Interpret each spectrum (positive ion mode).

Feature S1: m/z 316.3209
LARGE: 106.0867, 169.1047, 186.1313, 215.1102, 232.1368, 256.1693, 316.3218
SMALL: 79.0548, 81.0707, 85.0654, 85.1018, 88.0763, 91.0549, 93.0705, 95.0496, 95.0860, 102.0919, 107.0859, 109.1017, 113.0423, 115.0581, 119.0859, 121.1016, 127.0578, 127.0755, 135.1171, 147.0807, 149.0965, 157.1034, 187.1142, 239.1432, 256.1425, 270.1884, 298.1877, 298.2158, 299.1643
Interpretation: Ion C19H42NO2+, likely [M+NH4]+ of C19H38O2; structure open. Some main peaks are unassigned, so the spectrum may be mixed. RT = 9.8 min

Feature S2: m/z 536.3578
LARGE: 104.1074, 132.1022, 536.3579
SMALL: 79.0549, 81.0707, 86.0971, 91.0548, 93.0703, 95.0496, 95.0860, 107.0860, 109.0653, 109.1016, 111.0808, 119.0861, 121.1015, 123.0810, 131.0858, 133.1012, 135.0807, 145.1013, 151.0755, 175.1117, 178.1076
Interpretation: Assigned ions: 178.1076 C7H16NO4+, 132.1022 C6H14NO2+, 104.1074 C5H14NO+, 86.0971 C5H12N+. [M+H]+ of C30H49NO7; probably LDGCC 20:5, CCC=CCC=CCC=CCC=CCC=CCCCC(=O)OCC(O)COC(OCC[N+](C)(C)C)C(=O)[O-] or a near isomer. RT = 9.8 min.
Candidates for C30H49NO7 [M+H]+, with the chance of each: LDGCC 20:5, CCC=CCC=CCC=CCC=CCC=CCCCC(=O)OCC(O)COC(OCC[N+](C)(C)C)C(=O)[O-] (23%); none of these (77%)

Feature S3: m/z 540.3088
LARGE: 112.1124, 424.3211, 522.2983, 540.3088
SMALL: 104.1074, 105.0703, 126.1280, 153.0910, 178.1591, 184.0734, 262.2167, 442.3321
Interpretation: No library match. Formula: undetermined. By mass alone: 126.1280 C8H16N+, 112.1124 C7H14N+, 105.0703 C8H9+. RT = 9.8 min

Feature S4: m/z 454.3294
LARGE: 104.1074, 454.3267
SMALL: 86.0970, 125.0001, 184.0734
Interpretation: Fragments: 184.0734 C5H15NO4P+, 104.1074 C5H14NO+, 86.0970 C5H12N+. Probably LPC O-14:0, C22H48NO6P, as [M+H]+. RT = 9.8 min

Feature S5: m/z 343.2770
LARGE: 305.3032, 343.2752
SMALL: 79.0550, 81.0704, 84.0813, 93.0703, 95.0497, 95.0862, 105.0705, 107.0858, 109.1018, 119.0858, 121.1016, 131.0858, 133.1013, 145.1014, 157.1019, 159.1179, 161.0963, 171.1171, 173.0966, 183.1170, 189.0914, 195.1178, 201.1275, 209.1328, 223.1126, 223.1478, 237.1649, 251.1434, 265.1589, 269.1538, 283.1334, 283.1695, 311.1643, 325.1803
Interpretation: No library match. Formula: undetermined. By mass alone: 157.1019 C12H13+, 133.1013 C10H13+, 119.0858 C9H11+, 107.0858 C8H11+, 105.0705 C8H9+, 95.0862 C7H11+, 84.0813 C5H10N+, 81.0704 C6H9+. RT = 9.9 min

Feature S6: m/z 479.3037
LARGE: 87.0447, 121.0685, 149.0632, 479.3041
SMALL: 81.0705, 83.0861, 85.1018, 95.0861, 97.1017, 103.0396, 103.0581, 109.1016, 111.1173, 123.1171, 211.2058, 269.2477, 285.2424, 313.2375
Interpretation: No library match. Formula candidates: C24H47O7S+ (score 0.25, explains 81%). By mass alone: 109.1016 C8H13+, 103.0396 C4H7O3+, 95.0861 C7H11+, 87.0447 C4H7O2+, 85.1018 C6H13+, 81.0705 C6H9+. RT = 9.9 min

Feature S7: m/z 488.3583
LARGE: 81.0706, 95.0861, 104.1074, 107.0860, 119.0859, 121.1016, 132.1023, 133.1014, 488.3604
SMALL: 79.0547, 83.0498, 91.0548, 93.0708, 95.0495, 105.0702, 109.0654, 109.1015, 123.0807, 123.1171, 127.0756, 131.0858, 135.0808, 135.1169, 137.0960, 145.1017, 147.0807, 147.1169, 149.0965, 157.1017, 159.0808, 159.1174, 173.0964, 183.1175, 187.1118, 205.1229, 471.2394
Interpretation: [M+H]+ of C26H49NO7; probably CCCCCCC=CCCCCCCCC(=O)OCC(O)COC(OCC[N+](C)(C)C)C(=O)[O-] or a near isomer. A better scan would help confirm this. RT = 9.9 min.
Candidates for C26H49NO7 [M+H]+, with the chance of each: CCCCCCC=CCCCCCCCC(=O)OCC(O)COC(OCC[N+](C)(C)C)C(=O)[O-] (71%); none of these (29%)

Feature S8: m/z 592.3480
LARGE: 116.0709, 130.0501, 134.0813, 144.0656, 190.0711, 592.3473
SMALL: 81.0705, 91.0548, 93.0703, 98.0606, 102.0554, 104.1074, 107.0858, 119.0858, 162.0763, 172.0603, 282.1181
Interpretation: Best ion formula, uncertain: C32H50NO9+. A better scan would help confirm this. RT = 9.9 min

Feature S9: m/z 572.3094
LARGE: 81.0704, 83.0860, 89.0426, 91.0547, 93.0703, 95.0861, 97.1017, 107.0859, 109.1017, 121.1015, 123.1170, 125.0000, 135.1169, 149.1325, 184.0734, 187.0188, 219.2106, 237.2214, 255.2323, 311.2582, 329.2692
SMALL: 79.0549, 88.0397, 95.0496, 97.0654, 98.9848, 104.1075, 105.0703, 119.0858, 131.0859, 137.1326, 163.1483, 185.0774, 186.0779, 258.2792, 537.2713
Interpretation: Probably SQMG 16:1, C25H46O11S, as [M+NH4]+. RT = 10.0 min

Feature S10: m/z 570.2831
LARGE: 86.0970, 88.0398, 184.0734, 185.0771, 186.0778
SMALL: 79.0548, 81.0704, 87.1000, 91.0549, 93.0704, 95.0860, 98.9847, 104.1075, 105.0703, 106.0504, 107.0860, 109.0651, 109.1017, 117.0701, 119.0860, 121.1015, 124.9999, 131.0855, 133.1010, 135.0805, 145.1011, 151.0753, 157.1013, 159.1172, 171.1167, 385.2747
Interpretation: Fragment formulas: 184.0734 C5H15NO4P+, 124.9999 C2H6O4P+, 106.0504 C3H8NO3+, 98.9847 H4O4P+, 88.0398 C3H6NO2+, 86.0970 C5H12N+. Probably LPS 22:6, C28H44NO9P, as [M+H]+. RT = 10.0 min

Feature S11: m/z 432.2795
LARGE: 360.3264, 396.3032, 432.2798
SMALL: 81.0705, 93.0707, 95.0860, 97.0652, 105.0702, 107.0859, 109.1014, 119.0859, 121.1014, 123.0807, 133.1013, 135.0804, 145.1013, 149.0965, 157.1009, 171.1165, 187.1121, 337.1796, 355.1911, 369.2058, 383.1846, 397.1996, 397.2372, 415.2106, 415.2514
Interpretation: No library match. Formula: undetermined. Precursor loses HCl to 396.3032. By mass alone: 119.0859 C9H11+, 107.0859 C8H11+, 95.0860 C7H11+, 93.0707 C7H9+. RT = 10.0 min

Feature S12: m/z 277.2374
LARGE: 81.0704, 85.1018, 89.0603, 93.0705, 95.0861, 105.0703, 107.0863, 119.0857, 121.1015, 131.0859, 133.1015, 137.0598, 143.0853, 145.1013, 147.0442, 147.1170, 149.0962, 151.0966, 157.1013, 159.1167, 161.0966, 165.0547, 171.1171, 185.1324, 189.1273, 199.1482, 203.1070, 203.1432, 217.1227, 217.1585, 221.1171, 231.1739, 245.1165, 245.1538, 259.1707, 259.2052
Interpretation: Ion formula C15H33O4+; adduct and structure open. RT = 10.0 min

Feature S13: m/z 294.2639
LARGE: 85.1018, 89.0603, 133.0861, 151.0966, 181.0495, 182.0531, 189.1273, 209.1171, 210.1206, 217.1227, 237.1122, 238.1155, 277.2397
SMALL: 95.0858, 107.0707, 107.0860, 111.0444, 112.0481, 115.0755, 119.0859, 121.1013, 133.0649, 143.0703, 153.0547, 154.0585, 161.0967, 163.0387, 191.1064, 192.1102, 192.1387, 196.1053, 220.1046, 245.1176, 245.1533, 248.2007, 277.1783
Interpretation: Ion formula C15H36NO4+; adduct and structure open. Some main peaks are unassigned, so the spectrum may be mixed. RT = 10.0 min

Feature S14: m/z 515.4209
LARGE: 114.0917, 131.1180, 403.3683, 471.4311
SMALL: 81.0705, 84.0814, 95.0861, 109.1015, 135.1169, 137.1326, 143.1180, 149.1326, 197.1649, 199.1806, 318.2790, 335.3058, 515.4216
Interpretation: Ion C32H55N2O3+, likely [M+H]+ of C32H54N2O3; structure open. Likely class: Prenol lipids. RT = 10.0 min

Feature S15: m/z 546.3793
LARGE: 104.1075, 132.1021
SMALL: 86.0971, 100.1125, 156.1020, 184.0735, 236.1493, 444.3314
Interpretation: Best ion formula, uncertain: C32H52NO6+. A better scan would help confirm this. RT = 10.1 min

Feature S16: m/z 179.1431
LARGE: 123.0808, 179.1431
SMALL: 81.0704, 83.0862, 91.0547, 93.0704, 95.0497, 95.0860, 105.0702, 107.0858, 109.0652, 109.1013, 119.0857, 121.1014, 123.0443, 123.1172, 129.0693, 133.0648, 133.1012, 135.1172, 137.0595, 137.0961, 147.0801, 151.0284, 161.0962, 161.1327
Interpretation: Main product ions: 123.1172 C9H15+, 123.0808 C8H11O+, 121.1014 C9H13+, 119.0857 C9H11+, 109.0652 C7H9O+, 107.0858 C8H11+. Ion C12H19O+, likely [M+H]+ of C12H18O; structure open. RT = 10.1 min

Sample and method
Source given for the study: environmental samples
Instrument: Q Exactive
Extract: solid-phase extraction, PPL cartridge
Material: seawater dissolved organic matter
Setting: California Current Ecosystem, open ocean
Dataset: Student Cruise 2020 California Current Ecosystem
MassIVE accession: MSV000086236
